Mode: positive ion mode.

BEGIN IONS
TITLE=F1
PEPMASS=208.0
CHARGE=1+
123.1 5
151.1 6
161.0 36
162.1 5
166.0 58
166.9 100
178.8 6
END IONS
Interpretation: Reads as inorganic or metal-containing ion. This scan alone may not settle the call. Retention time: 904 s.

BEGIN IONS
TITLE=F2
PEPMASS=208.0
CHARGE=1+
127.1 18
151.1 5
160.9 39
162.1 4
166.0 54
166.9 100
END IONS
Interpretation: Reads as inorganic or metal-containing ion. This scan alone may not settle the call. Retention time: 903 s.

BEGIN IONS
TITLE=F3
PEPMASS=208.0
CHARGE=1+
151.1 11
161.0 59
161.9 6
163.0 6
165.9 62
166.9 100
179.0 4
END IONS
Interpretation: Reads as inorganic or metal-containing ion. Retention time: 902 s.

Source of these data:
Sample origin: Thalassiosira pseudonana
Mass spectrometer: Thermo Scientific LTQ FT Ultra
Sample: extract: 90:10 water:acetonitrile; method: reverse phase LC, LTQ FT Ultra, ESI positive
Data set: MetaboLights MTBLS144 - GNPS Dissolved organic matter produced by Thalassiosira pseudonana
